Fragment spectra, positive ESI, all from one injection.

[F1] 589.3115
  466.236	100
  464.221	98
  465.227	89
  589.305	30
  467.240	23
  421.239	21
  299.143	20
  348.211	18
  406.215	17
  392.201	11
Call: Likely formula C33H40N4O6 ([M+H]+, ion C33H41N4O6+). Likely class: Tetrapyrroles and derivatives. Confidence 0.87. Retention time: 4.9 min.
Possible structures for C33H40N4O6 [M+H]+ (probability): CC=C1C(=CC2=NC(=Cc3[nH]c(CC4NC(=O)C(CC)=C4C)c(C)c3CCC(=O)O)C(CCC(=O)O)=C2C)NC(=O)C1C (in silico) 0.13 | none of these 0.87
Peaks: 348.211: C22H26N3O+ | 465.227: C28H33O6+ | 466.236: C26H32N3O5+ | 589.305: C33H41N4O6+ precursor

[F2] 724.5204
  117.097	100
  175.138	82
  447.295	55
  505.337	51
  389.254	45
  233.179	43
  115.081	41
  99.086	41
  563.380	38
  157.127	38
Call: Unknown. Retention time: 9.3 min.

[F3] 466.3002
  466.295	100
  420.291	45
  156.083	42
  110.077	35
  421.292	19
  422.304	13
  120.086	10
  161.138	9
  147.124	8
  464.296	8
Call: Small ions: 156.083 C11H10N+, 147.124 C5H15N4O+. Retention time: 4.5 min.

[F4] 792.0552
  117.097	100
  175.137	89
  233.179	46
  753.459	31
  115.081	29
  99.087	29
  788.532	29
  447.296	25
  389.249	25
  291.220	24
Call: No confident match or formula. Retention time: 8.8 min.

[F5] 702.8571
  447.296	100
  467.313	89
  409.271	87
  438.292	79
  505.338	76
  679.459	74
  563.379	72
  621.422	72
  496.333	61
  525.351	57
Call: Probably not a sample metabolite as such: salt cluster ion, C7H14O21P2Na9+. A better scan would help confirm this. Confidence 0.75. Retention time: 11.4 min.

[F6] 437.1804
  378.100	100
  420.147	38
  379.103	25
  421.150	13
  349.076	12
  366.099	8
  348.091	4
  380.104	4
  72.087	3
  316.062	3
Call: Ranked ion formulas (unconfirmed): C22H29O9+ (score 0.18, explains 57%). Retention time: 4.0 min.

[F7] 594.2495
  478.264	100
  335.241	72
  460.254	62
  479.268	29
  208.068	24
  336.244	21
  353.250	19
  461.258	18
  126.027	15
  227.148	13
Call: Likely formula C26H43NO10S2 ([M+H]+, ion C26H44NO10S2+). Likely class: Steroids and steroid derivatives. Confidence 0.84. Retention time: 4.1 min.
Peaks: 227.148: C13H23OS+

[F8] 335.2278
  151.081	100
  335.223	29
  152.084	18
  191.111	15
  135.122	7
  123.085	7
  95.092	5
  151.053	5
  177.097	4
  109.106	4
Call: Ranked ion formulas (unconfirmed): C17H35O4S+ (score 0.44, explains 56%). Retention time: 6.1 min.

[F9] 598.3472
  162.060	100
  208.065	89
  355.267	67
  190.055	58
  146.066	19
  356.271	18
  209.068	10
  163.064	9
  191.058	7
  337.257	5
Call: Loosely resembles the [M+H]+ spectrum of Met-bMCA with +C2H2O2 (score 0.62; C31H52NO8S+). Retention time: 6.0 min.

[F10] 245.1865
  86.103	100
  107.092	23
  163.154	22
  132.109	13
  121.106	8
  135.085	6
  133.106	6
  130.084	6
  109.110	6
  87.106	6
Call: Tentative composition C12H25N2O3+. May be an in-source fragment. Much of the strong signal is not assigned to this ion. Retention time: 3.7 min.

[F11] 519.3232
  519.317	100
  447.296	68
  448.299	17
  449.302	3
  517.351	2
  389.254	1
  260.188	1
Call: Ranked ion formulas (unconfirmed): C32H43N2O4+ (score 0.13, explains 85%). Retention time: 5.2 min.

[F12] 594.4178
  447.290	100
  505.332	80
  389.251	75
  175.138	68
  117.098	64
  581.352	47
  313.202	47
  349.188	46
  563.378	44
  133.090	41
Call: Ranked ion formulas (unconfirmed): C37H56NO5+ (score 0.21, explains 57%). Mass differences fit CH5N to 563.378. Retention time: 8.9 min.

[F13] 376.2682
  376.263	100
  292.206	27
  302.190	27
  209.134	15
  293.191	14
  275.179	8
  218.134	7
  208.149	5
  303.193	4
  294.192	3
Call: Ranked ion formulas (unconfirmed): C26H34NO+ (score 0.20, explains 56%). Retention time: 5.8 min.

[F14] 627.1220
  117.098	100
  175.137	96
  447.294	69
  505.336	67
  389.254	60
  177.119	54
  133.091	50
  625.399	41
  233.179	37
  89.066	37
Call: Likely siloxane background ion. A better scan would help confirm this. Confidence 0.93. Retention time: 9.0 min.

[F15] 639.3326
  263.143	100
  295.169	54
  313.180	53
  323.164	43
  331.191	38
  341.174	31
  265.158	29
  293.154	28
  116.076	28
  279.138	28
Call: Tentative composition C30H47N4O11+. A better scan would help confirm this. Confidence 0.50. Retention time: 3.6 min.
Peaks: 263.143: C19H19O+

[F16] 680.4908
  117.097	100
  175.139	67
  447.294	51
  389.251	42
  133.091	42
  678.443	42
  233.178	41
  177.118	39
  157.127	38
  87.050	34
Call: No annotation. Retention time: 9.4 min.

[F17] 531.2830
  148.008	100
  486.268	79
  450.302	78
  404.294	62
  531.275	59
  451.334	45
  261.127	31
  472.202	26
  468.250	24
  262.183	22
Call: Unknown. Retention time: 4.4 min.

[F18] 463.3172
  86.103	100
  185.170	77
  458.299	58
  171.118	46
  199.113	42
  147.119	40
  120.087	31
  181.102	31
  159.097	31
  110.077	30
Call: Small ions: 147.119 C11H15+. Retention time: 3.8 min.

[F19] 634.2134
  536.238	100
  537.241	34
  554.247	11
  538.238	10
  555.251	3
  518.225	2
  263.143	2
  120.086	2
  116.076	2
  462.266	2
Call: [M+K]+ of C26H45NO10S2; a weak lead is 3-Sulfocholyltaurine, CC(CCC(=O)NCCS(=O)(=O)O)C1CCC2C3C(O)CC4CC(OS(=O)(=O)O)CCC4(C)C3CC(O)C12C or something close to it. Likely class: Steroids and steroid derivatives. This ion alone may not settle the call. Confidence 0.51. Retention time: 4.2 min.
Peaks: 536.238: C24H42NO8S2+

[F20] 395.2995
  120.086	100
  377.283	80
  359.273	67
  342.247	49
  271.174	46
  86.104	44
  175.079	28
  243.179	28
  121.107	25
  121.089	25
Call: Not annotated. Retention time: 4.0 min.

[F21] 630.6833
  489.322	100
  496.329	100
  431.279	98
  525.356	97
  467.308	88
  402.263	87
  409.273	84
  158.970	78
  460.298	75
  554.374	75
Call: Likely inorganic or metal-containing ion. A better scan would help confirm this. Confidence 0.55. Retention time: 11.6 min.

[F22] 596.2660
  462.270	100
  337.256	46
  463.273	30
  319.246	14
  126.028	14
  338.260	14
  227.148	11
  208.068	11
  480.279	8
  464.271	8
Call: [M+H]+ of C26H45NO10S2; a weak lead is 3-Sulfocholyltaurine, CC(CCC(=O)NCCS(=O)(=O)O)C1CCC2C3C(O)CC4CC(OS(=O)(=O)O)CCC4(C)C3CC(O)C12C or something close to it. Likely class: Steroids and steroid derivatives. Confidence 0.53. Retention time: 4.2 min.
Possible structures for C26H45NO10S2 [M+H]+ (probability): 3-Sulfocholyltaurine, CC(CCC(=O)NCCS(=O)(=O)O)C1CCC2C3C(O)CC4CC(OS(=O)(=O)O)CCC4(C)C3CC(O)C12C 0.40 | CC(CCC(=O)NCCS(=O)(=O)O)C1CCC2C3C(OS(=O)(=O)O)CC4CC(O)CCC4(C)C3CC(O)C12C 0.13 | CC(CCC(=O)NCCS(=O)(=O)O)C1CCC2C3C(OS(=O)(=O)O)C(O)C4CC(O)CCC4(C)C3CCC12C 0.06 | none of these 0.41
Peaks: 227.148: C13H23OS+

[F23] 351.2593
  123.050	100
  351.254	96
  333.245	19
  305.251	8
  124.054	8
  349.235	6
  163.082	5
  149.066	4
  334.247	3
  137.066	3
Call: Ranked ion formulas (unconfirmed): C18H39O4S+ (score 0.08, explains 48%). Retention time: 6.7 min.

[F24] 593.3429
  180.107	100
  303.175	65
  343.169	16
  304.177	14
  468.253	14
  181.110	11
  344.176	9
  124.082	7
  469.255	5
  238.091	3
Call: The ion is C33H45N4O6+. Retention time: 5.5 min.

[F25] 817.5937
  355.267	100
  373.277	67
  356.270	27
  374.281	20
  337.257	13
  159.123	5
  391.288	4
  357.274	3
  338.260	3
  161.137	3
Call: Tentative composition C48H81O10+. A better scan would help confirm this. Confidence 0.84. Retention time: 5.1 min.
Possible structures for C24H40O5 [2M+H]+ (probability): Muricholic acid, CC(CCC(=O)O)C1CCC2C3C(O)C(O)C4CC(O)CCC4(C)C3CCC12C 0.30 | CC(CCC(=O)O)C1CCC2C3C(O)CC4CC(O)CCC4(C)C3C(O)CC12C 0.05 | none of these 0.65
Peaks: 337.257: C24H33O+ | 355.267: C24H35O2+ | 373.277: C24H37O3+ | 391.288: C24H39O4+

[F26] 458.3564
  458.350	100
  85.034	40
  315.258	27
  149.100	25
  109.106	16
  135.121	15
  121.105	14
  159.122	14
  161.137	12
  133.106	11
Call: No annotation. Retention time: 5.9 min.

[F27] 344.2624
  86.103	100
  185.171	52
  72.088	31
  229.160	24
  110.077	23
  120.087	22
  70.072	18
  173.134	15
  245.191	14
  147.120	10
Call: Small ions: 173.134 C13H17+. Retention time: 3.6 min.

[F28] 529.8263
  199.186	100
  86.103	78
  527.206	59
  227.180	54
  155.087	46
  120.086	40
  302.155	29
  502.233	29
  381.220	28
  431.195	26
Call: Small ions: 155.087 C12H11+. Retention time: 3.9 min.

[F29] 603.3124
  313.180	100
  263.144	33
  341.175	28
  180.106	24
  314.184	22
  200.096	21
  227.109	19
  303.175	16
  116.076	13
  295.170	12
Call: Ranked ion formulas (unconfirmed): C33H48O8P+ (score 0.29, explains 92%). Retention time: 4.6 min.

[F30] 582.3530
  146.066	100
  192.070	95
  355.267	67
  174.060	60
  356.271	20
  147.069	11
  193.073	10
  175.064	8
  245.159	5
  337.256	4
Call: Tentative composition C30H50N3O6S+. The selected precursor is its M+2 isotope peak. Confidence 0.51. Retention time: 6.3 min.

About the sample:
Sample origin: Mus musculus
Instrument: impact
Study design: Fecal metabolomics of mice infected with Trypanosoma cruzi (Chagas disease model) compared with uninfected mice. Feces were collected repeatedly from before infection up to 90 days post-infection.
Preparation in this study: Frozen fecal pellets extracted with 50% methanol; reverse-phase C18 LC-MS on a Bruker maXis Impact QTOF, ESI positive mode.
Run details: time: day 64 post-infection; latitude and longitude as deposited: 32.84 N, 117.26 W; treatment: uninfected control; method: LC-MS C18 positive ESI, maXis Impact; health: healthy; infection phase: post; extract: 50% methanol; material: feces
